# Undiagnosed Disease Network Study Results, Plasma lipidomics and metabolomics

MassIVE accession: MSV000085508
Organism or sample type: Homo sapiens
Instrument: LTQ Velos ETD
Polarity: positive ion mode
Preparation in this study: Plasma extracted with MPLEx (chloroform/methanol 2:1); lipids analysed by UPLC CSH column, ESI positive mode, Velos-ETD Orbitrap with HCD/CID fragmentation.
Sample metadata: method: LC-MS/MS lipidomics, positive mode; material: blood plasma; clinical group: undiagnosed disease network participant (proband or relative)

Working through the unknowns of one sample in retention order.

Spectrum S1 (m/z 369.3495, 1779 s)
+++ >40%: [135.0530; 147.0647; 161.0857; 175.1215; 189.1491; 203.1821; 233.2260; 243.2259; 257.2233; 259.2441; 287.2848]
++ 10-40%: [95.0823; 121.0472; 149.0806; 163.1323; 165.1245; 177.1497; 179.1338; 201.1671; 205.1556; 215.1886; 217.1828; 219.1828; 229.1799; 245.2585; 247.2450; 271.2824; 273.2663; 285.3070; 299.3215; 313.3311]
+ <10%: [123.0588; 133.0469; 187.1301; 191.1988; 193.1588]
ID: Tentative composition C27H45+. A better scan would help confirm this. Some main peaks are unassigned, so the spectrum may be mixed.

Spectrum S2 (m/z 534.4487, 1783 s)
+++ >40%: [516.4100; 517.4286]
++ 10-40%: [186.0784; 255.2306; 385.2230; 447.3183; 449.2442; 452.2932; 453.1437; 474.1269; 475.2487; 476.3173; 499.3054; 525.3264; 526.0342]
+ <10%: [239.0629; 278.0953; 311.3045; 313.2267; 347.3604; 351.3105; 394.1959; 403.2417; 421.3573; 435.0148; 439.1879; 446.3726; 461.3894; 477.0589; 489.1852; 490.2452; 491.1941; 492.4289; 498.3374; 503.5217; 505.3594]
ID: Tentative composition C33H60NO4+. Some main peaks are unassigned, so the spectrum may be mixed.

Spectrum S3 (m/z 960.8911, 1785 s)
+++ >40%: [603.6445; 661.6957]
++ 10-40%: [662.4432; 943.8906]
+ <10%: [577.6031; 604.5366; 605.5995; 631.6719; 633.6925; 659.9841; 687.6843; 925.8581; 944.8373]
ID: Tentative composition C61H118NO6+. A better scan would help confirm this.

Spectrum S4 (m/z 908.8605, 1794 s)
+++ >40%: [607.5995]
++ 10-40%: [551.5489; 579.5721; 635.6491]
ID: Ion formula C57H114NO6+; adduct and structure open. A better scan would help confirm this.
Peaks:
607.5995: C40H79O3+

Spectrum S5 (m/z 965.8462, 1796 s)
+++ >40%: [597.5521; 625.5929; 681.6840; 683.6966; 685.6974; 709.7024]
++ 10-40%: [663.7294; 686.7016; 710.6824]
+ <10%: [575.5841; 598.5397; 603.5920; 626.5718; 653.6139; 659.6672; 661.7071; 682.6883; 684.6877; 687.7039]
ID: Tentative composition C61H114NaO6+. A better scan would help confirm this.

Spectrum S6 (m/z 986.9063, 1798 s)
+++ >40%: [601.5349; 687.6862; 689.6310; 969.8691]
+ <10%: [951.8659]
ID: Tentative composition C63H120NO6+. Class: Glycerolipids.
Peaks:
689.6310: C44H83NO4+•

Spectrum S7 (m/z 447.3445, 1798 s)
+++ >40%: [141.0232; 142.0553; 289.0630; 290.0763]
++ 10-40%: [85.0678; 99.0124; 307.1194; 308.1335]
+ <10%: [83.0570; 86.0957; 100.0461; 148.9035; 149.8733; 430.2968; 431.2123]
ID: Tentative composition C28H47O4+. A better scan would help confirm this. Some main peaks are unassigned, so the spectrum may be mixed.

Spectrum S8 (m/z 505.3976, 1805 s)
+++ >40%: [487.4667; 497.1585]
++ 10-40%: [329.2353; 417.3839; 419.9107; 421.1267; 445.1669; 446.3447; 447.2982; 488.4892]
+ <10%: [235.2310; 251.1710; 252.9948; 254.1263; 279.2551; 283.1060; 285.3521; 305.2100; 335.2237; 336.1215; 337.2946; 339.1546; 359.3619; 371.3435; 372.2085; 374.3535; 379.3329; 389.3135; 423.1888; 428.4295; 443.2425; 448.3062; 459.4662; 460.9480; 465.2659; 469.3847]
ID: Tentative composition C30H53N2O4+. A better scan would help confirm this. Some main peaks are unassigned, so the spectrum may be mixed.

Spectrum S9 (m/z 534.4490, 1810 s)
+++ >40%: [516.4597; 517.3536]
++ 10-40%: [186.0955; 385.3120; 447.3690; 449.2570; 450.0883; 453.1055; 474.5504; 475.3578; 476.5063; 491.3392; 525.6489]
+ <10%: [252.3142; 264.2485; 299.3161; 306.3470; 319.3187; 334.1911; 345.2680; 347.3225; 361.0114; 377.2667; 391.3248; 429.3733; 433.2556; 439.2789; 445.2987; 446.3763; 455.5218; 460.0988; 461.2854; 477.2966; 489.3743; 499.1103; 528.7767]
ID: Tentative composition C33H60NO4+. A better scan would help confirm this. Some main peaks are unassigned, so the spectrum may be mixed.

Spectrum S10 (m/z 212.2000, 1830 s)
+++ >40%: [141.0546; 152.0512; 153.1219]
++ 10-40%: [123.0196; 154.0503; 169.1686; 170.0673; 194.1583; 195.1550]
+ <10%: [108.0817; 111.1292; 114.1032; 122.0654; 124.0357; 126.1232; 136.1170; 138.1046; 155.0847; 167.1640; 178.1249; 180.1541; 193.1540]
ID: Tentative composition C13H26NO+. A better scan would help confirm this. Some main peaks are unassigned, so the spectrum may be mixed.

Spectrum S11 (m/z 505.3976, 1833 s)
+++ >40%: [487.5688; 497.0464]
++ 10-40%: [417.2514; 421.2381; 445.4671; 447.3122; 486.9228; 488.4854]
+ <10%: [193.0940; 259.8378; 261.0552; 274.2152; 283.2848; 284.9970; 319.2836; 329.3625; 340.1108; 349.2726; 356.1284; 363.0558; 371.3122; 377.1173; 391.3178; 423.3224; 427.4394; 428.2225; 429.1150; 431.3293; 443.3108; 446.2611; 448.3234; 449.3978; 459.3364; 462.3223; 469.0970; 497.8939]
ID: Tentative composition C30H53N2O4+. A better scan would help confirm this. Some main peaks are unassigned, so the spectrum may be mixed.

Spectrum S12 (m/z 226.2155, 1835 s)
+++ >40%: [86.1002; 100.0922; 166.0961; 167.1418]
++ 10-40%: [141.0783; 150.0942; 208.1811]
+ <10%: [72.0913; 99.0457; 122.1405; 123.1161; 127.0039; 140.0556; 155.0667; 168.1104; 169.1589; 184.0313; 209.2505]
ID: Mass differences fit C3H9N to 167.1418. Small ions: 123.1161 C9H15+.

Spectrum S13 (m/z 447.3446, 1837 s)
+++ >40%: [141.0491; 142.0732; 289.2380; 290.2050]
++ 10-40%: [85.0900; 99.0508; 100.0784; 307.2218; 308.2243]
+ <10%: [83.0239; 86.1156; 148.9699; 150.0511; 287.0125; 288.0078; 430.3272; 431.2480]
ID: Tentative composition C28H47O4+. A better scan would help confirm this. Some main peaks are unassigned, so the spectrum may be mixed.

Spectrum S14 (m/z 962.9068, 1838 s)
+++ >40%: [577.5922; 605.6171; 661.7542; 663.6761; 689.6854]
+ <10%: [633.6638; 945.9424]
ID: Tentative composition C61H120NO6+.

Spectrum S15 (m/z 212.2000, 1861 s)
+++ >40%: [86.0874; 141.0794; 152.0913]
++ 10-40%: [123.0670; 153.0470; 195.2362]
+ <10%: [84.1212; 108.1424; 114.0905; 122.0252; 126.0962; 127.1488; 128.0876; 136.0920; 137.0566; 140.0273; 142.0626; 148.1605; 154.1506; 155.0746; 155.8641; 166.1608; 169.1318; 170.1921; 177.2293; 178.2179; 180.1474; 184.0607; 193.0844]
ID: Tentative composition C13H26NO+. A better scan would help confirm this. Some main peaks are unassigned, so the spectrum may be mixed.

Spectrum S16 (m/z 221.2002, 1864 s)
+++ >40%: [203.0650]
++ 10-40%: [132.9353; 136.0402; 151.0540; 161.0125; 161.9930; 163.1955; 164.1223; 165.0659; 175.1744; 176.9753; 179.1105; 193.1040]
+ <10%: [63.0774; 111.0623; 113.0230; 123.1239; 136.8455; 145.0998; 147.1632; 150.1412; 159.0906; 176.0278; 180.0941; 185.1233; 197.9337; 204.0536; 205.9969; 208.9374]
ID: Unknown.
